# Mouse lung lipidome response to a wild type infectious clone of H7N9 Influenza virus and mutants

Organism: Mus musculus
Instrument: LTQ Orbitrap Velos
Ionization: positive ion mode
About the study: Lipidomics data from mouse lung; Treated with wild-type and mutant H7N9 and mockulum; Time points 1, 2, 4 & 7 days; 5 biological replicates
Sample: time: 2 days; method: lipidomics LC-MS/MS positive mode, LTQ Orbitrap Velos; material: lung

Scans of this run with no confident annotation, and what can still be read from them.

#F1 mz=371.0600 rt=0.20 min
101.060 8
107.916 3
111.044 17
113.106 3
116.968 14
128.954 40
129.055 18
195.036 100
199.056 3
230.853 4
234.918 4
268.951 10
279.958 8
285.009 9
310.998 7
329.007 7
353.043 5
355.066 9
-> By mass alone: 129.055 C6H9O3+, 111.044 C6H7O2+, 101.060 C5H9O2+.

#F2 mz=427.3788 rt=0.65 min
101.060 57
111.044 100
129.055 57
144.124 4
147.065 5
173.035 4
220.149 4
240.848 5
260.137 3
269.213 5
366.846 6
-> Ion C26H51O4+, likely [M+H]+ of C26H50O4; structure open. Likely class: Fatty Acyls. Estimated probability 0.99.
Possible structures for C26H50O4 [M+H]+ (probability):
  bis(8-methylnonyl) hexanedioate, CC(C)CCCCCCCOC(=O)CCCCC(=O)OCCCCCCCC(C)C 21%
  didecyl hexanedioate, CCCCCCCCCCOC(=O)CCCCC(=O)OCCCCCCCCCC 8%
  bis(5-methyl-2-propan-2-ylhexyl) hexanedioate, CC(C)CCC(COC(=O)CCCCC(=O)OCC(CCC(C)C)C(C)C)C(C)C 3%
  other 68%
Peaks:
  101.060: C5H9O2+
  111.044: C6H7O2+
  129.055: C6H9O3+
  147.065: C6H11O4+

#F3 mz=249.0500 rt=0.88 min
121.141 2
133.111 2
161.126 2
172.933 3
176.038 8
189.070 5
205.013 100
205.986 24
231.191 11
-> Candidate ion formulas, none certain: C11H9N2O5+ 0.08.

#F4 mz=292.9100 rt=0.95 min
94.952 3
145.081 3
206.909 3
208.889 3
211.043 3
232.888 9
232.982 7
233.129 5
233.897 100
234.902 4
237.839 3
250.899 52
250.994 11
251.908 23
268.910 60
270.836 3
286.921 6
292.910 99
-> Reads as inorganic or metal-containing ion. Estimated probability 0.80.

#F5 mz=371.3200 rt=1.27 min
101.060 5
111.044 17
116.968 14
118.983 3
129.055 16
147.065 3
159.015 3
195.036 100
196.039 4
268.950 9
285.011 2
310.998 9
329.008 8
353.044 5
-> By mass alone: 129.055 C6H9O3+, 111.044 C6H7O2+, 101.060 C5H9O2+.

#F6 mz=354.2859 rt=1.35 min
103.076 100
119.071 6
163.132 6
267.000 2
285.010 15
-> Ion formula probably C17H40NO6+. Likely class: Organooxygen compounds. Estimated probability 0.68.
Possible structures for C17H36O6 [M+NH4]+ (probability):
  CCCCOCCOCCOCOCCOCCOCCCC 50%
  other 50%
Peaks:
  103.076: C5H11O2+
  119.071: C5H11O3+
  163.132: C8H19O3+

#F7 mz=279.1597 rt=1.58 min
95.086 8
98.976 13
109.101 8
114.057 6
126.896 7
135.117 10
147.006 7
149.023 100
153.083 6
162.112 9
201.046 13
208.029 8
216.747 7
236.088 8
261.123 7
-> Ion C16H23O4+, likely [M+H]+ of C16H22O4; structure open. Likely class: Benzene and substituted derivatives. Estimated probability 0.83.
Possible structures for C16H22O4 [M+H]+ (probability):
  Dibutyl phthalate, CCCCOC(=O)c1ccccc1C(=O)OCCCC 11%
  Diisobutyl phthalate, CC(C)COC(=O)c1ccccc1C(=O)OCC(C)C 3%
  Octyl hydrogen phthalate, CCCCCCCCOC(=O)c1ccccc1C(=O)O 3%
  other 83%
Peaks:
  95.086: C7H11+
  109.101: C8H13+
  135.117: C10H15+
  149.023: C8H5O3+

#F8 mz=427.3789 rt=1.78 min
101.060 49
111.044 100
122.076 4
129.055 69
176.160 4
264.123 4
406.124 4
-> Ion C26H51O4+, likely [M+H]+ of C26H50O4; structure open. Likely class: Fatty Acyls. Estimated probability 0.99.
Possible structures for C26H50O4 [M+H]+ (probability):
  bis(8-methylnonyl) hexanedioate, CC(C)CCCCCCCOC(=O)CCCCC(=O)OCCCCCCCC(C)C 21%
  didecyl hexanedioate, CCCCCCCCCCOC(=O)CCCCC(=O)OCCCCCCCCCC 8%
  bis(5-methyl-2-propan-2-ylhexyl) hexanedioate, CC(C)CCC(COC(=O)CCCCC(=O)OCC(CCC(C)C)C(C)C)C(C)C 3%
  other 68%
Peaks:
  101.060: C5H9O2+
  111.044: C6H7O2+
  129.055: C6H9O3+

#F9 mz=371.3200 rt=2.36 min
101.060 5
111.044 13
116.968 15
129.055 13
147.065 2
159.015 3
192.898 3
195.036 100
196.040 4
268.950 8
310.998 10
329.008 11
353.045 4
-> By mass alone: 129.055 C6H9O3+, 111.044 C6H7O2+.

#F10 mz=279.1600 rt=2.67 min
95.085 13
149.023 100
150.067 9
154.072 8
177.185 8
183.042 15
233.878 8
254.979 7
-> Ion formula probably C16H23O4+. Likely class: Benzene and substituted derivatives. Estimated probability 0.62.
Possible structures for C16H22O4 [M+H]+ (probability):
  Dibutyl phthalate, CCCCOC(=O)c1ccccc1C(=O)OCCCC 29%
  other 71%
Peaks:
  95.085: C7H11+
  149.023: C8H5O3+

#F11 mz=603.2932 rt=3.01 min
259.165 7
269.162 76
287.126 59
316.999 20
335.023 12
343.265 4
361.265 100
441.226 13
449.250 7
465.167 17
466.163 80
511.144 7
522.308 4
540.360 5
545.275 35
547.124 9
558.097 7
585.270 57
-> Ion formula probably C29H48O11P+. A better scan would help confirm this. Estimated probability 0.72.
Peaks:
  287.126: C10H24O7P+
  343.265: C23H35O2+
  441.226: C19H38O9P+
  449.250: C18H42O10P+
  466.163: C19H31O11P+•

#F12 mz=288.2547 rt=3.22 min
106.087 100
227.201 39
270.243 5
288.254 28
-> [M+H]+ of C16H33NO3; probably Lauryl diethanolamide, CCCCCCCCCCCC(=O)N(CCO)CCO or a near isomer. Likely class: Fatty Acyls. Estimated probability 0.83.
Possible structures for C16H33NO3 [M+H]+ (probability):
  Lauryl diethanolamide, CCCCCCCCCCCC(=O)N(CCO)CCO 43%
  other 57%
Peaks:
  106.087: C4H12NO2+
  227.201: C14H27O2+ loss of C2H7NO
  270.243: C16H32NO2+ loss of H2O
  288.254: C16H34NO3+ (precursor)

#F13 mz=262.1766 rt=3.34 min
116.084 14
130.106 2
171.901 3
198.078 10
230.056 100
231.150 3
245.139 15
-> Ion formula probably C11H24N3O4+. A better scan would help confirm this. Some main peaks are unassigned, so the spectrum may be mixed.

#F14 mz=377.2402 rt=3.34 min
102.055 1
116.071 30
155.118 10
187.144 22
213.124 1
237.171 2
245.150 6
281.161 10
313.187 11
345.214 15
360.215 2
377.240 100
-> Tentatively COC(=O)NCCCNCCCCN(CCCNC(=O)OC)C(=O)OC (C16H32N4O6, [M+H]+). Estimated probability 0.70.
Possible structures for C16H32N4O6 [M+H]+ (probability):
  COC(=O)NCCCNCCCCN(CCCNC(=O)OC)C(=O)OC 70%
  other 30%
Peaks:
  116.071: C5H10NO2+
  155.118: C8H15N2O+
  187.144: C9H19N2O2+
  237.171: C11H25O5+
  245.150: C11H21N2O4+
  281.161: C13H21N4O3+ loss of C3H12O3
  313.187: C14H25N4O4+ loss of C2H8O2
  345.214: C15H29N4O5+ loss of CH4O
  360.215: C16H30N3O6+ loss of NH3
  377.240: C16H33N4O6+ (precursor)

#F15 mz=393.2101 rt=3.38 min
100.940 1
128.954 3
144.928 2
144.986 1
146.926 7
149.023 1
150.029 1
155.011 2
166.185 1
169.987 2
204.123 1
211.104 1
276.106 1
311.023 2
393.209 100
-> Ion formula probably C16H34NaO9+. This ion alone may not settle the call.

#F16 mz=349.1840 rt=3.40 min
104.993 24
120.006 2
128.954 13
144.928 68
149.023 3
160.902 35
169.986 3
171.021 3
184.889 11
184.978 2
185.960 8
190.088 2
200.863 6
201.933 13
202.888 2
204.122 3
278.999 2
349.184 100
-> Ion formula probably C14H30NaO8+. This ion alone may not settle the call. Some main peaks are unassigned, so the spectrum may be mixed.

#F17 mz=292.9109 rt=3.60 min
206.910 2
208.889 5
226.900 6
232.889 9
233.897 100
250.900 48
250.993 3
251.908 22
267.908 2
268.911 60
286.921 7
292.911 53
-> Reads as inorganic or metal-containing ion. Estimated probability 0.80.

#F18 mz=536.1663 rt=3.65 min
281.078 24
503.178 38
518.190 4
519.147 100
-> Reads as siloxane background ion. A better scan would help confirm this. Estimated probability 0.93.

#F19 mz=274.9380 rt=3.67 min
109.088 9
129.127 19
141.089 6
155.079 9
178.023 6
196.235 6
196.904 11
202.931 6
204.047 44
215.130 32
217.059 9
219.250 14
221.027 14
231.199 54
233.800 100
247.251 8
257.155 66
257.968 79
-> Reads as inorganic or metal-containing ion. A better scan would help confirm this. Estimated probability 0.78.

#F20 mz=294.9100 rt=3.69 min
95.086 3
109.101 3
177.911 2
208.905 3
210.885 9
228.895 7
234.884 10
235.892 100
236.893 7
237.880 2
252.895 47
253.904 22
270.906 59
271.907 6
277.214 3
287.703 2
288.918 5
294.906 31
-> Reads as inorganic or metal-containing ion. Estimated probability 0.80.

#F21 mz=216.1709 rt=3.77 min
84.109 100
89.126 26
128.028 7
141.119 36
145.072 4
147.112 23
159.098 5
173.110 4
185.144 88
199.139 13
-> Ion formula C10H22N3O2+; adduct and structure open. A better scan would help confirm this. Some main peaks are unassigned, so the spectrum may be mixed.

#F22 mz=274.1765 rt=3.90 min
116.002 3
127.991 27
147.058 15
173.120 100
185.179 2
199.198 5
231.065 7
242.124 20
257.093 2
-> Ion formula probably C12H24N3O4+. A better scan would help confirm this. Some main peaks are unassigned, so the spectrum may be mixed.

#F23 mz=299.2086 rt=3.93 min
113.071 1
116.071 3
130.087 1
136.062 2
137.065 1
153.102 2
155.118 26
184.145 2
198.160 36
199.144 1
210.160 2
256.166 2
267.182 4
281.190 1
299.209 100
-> Losses from the precursor: CH4O to 267.182. By mass alone: 155.118 C8H15N2O+, 153.102 C8H13N2O+, 116.071 C5H10NO2+. Candidate ion formulas, none certain: C14H27N4O3+ 0.13.

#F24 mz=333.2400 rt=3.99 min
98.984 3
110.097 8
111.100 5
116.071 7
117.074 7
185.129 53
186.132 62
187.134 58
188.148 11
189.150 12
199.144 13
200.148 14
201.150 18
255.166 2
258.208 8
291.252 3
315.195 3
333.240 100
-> Losses from the precursor: C2H5NO2 to 258.208. By mass alone: 116.071 C5H10NO2+, 110.097 C7H12N+.

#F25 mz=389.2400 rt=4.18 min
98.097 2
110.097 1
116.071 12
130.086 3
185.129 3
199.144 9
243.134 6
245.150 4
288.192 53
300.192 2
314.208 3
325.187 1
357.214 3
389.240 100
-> By mass alone: 130.086 C6H12NO2+, 116.071 C5H10NO2+. Candidate ion formulas, none certain: C17H33N4O6+ 0.30.
